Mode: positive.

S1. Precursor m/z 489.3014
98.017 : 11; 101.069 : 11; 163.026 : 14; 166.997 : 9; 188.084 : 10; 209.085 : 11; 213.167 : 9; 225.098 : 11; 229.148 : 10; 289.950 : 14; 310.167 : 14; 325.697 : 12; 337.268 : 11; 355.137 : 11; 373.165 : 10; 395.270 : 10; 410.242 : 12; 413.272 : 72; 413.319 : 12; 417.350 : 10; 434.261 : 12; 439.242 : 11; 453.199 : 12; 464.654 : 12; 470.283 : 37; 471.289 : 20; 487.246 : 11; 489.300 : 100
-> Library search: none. No confident formula. Neutral losses: H2O to 471.289. Observed at 5.1 min.

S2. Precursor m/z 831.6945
162.058 : 9; 184.074 : 100 = C5H15NO4P+; 185.082 : 11 = C9H13O4+; 185.130 : 11; 186.077 : 9; 309.177 : 8; 312.897 : 10; 336.224 : 9; 385.125 : 10; 398.161 : 10; 405.033 : 8; 409.111 : 10; 415.120 : 10; 423.170 : 9; 437.193 : 20; 445.279 : 10; 447.303 : 9; 470.936 : 10; 512.857 : 12; 522.250 : 10; 551.500 : 9 = C35H67O4+; 552.508 : 9; 575.495 : 10; 601.506 : 9; 687.619 : 14; 689.630 : 10; 735.537 : 9; 747.467 : 10
-> Ion formula probably C47H96N2O7P+. (p = 0.65). Observed at 6.2 min.

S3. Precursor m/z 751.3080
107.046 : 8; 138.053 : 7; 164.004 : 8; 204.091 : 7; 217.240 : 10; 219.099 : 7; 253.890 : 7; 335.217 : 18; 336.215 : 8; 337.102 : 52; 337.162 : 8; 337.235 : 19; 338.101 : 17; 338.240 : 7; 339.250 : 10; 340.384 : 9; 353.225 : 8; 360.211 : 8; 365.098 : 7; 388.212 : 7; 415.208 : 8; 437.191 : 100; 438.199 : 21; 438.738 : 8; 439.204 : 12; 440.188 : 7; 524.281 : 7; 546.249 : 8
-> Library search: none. Candidate ion formulas, none certain: C40H51N2O8S2+ (score 0.22, explains 88%). Observed at 6.5 min.

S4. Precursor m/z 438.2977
83.061 : 7; 87.055 : 9; 98.988 : 7; 131.072 : 11 = C9H9N+•; 143.004 : 7; 145.058 : 7; 155.009 : 15 = C3H8O5P+; 155.072 : 7; 195.008 : 7; 203.184 : 7; 206.953 : 7; 221.119 : 7; 225.065 : 7; 226.068 : 7; 227.052 : 8; 249.040 : 7; 249.168 : 9; 263.801 : 10; 264.260 : 7; 266.284 : 100 = C18H36N+; 267.284 : 9; 284.292 : 13; 299.189 : 8; 305.195 : 7; 306.140 : 8; 351.114 : 8; 364.262 : 7 = C18H39NO4P+; 438.301 : 8 = C21H45NO6P+ (precursor)
-> Tentatively the lipid LPE O-16:1 (C21H44NO6P, [M+H]+). (p = 0.58). Observed at 6.9 min.

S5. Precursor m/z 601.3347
98.984 : 10 = H4O4P+; 109.032 : 7; 137.130 : 6; 155.014 : 12; 167.179 : 6 = C12H23+; 173.077 : 5; 207.104 : 5; 261.029 : 8 = C13H10O4P+; 267.266 : 6; 279.070 : 8 = C10H15O9+; 285.284 : 6; 299.175 : 6; 303.192 : 5; 305.207 : 11; 321.235 : 8; 323.173 : 5; 323.218 : 6; 332.244 : 6; 335.071 : 8 = C9H20O11P+; 341.305 : 100 = C21H41O3+; 342.306 : 22; 343.308 : 8; 357.252 : 6; 365.134 : 11; 408.825 : 6; 415.155 : 7; 421.271 : 11 = C21H42O6P+; 430.326 : 7
-> Tentatively the lipid LPI 18:0 (C27H53O12P, [M+H]+). (p = 0.50). Observed at 7.2 min.

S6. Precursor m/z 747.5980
89.057 : 4; 161.085 : 4; 184.072 : 100 = C5H15NO4P+; 185.075 : 12; 204.084 : 4; 247.245 : 5; 265.162 : 5; 265.259 : 5; 265.285 : 4; 308.301 : 6; 342.316 : 5 = C24H40N+; 351.251 : 4 = C21H35O4+; 380.279 : 5 = C22H38NO4+; 403.282 : 6; 453.812 : 5; 577.516 : 7; 603.533 : 8; 604.541 : 8 = C35H75NO4P+; 605.547 : 24; 606.553 : 12; 607.550 : 5; 638.604 : 6 = C40H80NO4+
-> Ion formula probably C41H84N2O7P+. This scan alone may not settle the call. (p = 0.70). Observed at 7.9 min.

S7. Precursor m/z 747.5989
184.074 : 100 = C5H15NO4P+; 185.075 : 10; 186.083 : 5; 264.267 : 5 = C18H34N+; 267.266 : 5; 385.271 : 7; 603.535 : 13; 604.538 : 6; 605.551 : 28; 605.608 : 5; 606.552 : 8; 607.554 : 4
-> Tentatively the lipid SM 36:1;O3 (C41H83N2O7P, [M+H]+). This scan alone may not settle the call. (p = 0.66). Observed at 8.1 min.

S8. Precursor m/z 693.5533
135.122 : 6; 144.062 : 5; 184.073 : 21 = C5H15NO4P+; 185.076 : 6; 204.083 : 5; 231.063 : 5 = C6H16O7P+; 266.290 : 6; 284.298 : 10; 285.295 : 6; 307.177 : 5 = C13H28N2O4P+; 309.341 : 5; 321.235 : 7; 326.307 : 10 = C20H40NO2+; 359.260 : 6; 365.198 : 7; 365.230 : 6; 365.289 : 9; 375.257 : 6; 407.280 : 6; 415.270 : 5; 420.320 : 5; 503.938 : 6; 534.527 : 5; 550.517 : 24 = C35H68NO3+; 551.526 : 11; 552.532 : 100 = C35H70NO3+; 552.666 : 6; 553.535 : 24
-> Ion formula probably C37H78N2O7P+. (p = 0.60). Observed at 8.3 min.

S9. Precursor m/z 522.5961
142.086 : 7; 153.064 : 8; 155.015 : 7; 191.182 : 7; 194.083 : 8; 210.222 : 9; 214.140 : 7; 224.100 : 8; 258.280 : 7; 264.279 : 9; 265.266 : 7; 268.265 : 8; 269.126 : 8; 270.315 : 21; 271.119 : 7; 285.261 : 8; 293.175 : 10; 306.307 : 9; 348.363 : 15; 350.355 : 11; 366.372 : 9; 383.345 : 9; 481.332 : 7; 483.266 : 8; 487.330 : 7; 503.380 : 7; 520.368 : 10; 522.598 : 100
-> Ion formula probably C36H76N+. Observed at 8.5 min.

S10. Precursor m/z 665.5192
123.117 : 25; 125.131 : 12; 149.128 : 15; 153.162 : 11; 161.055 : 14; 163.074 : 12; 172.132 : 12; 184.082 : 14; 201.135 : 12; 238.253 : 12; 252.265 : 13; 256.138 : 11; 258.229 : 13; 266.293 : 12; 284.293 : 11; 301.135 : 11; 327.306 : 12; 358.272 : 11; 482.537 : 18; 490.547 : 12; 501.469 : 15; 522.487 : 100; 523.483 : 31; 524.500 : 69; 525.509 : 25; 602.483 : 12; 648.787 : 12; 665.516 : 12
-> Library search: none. No confident formula. Neutral losses: C2H8NO4P to 524.500. Fragments with one fitting formula: 149.128 C6H17N2O2+, 123.117 C9H15+. Observed at 9.5 min.

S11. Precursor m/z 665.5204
81.068 : 13; 95.083 : 6; 107.143 : 6; 179.185 : 6; 211.207 : 6 = C14H27O+; 215.133 : 6; 240.130 : 7; 253.221 : 6; 262.251 : 6; 264.262 : 11; 270.279 : 9 = C17H36NO+; 277.102 : 6; 286.313 : 7; 308.295 : 6 = C20H38NO+; 311.297 : 8; 326.303 : 11; 350.247 : 6; 409.345 : 8 = C22H50O4P+; 521.382 : 7; 522.329 : 6; 522.489 : 89 = C33H64NO3+; 523.488 : 32; 524.505 : 100 = C33H66NO3+; 525.506 : 40; 526.507 : 13; 535.488 : 9; 605.476 : 6; 663.620 : 9
-> Tentatively the lipid PE O-30:1 (C35H70NO7P, [M+NH4]+). (p = 0.58). Observed at 9.6 min.

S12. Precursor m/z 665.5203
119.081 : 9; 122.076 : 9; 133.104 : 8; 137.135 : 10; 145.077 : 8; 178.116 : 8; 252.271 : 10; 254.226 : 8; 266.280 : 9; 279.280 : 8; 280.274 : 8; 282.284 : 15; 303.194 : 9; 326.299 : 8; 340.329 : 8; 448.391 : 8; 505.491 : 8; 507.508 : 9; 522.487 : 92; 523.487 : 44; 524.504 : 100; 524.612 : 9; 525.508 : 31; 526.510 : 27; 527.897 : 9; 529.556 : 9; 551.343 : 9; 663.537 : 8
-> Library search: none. No confident formula. Fragments with one fitting formula: 119.081 C4H11N2O2+. Observed at 9.7 min.

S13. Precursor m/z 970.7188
175.147 : 8 = C13H19+; 184.077 : 20 = C12H10NO+; 252.275 : 7; 255.213 : 7; 262.254 : 10 = C18H32N+; 264.267 : 41 = C18H34N+; 265.287 : 7; 321.959 : 12; 335.255 : 7; 409.091 : 7; 433.366 : 9 = C28H49O3+; 494.581 : 7; 529.689 : 8; 579.365 : 7; 610.597 : 21; 611.599 : 7; 614.640 : 7; 628.605 : 100 = C42H78NO2+; 629.607 : 39; 630.615 : 22 = C42H80NO2+; 631.613 : 10; 646.624 : 7; 791.679 : 7; 810.636 : 7; 855.585 : 7 = C47H83O13+; 952.699 : 18; 954.691 : 10 = C53H96NO13+; 967.756 : 7
-> Tentatively the lipid Hex2Cer 42:3;O2 (C54H99NO13, [M+H]+). (p = 0.52). Observed at 9.7 min.

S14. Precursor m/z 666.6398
54.924 : 11; 107.083 : 10; 136.020 : 10; 181.949 : 10; 251.275 : 12; 252.267 : 21 = C17H34N+; 253.270 : 13; 254.268 : 10; 264.269 : 100 = C18H34N+; 265.274 : 22; 271.263 : 10 = C17H35O2+; 282.279 : 30 = C18H36NO+; 298.286 : 11; 309.280 : 13 = C20H37O2+; 309.324 : 14; 311.293 : 21 = C20H39O2+; 341.309 : 11 = C24H39N+•; 393.349 : 10; 435.360 : 12; 523.483 : 11; 524.474 : 11; 617.637 : 10; 618.624 : 10; 621.337 : 13; 630.614 : 11 = C42H80NO2+; 631.628 : 13; 663.477 : 16; 664.690 : 11
-> Probably Cer 42:1;O3, C42H83NO4, as [M+H]+. (p = 0.75). Observed at 10.4 min.

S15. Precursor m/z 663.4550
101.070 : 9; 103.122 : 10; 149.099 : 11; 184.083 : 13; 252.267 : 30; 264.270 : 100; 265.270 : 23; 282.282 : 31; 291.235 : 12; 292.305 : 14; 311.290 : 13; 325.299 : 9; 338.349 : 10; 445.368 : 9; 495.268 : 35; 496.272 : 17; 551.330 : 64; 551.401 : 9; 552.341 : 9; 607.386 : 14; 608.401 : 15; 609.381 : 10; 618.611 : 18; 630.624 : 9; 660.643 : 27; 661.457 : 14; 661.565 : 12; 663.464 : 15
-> Ion formula C42H64O4P+; adduct and structure open. This scan alone may not settle the call. Some main peaks are unassigned, so the spectrum may be mixed. Observed at 10.6 min.

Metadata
Species named by the depositors: Pseudomonas aeruginosa group
Acquired on: maXis
Sample: setting: pH 7; material: sputum culture in artificial CF medium; health: cystic fibrosis
Title: WinCF pH Experiments
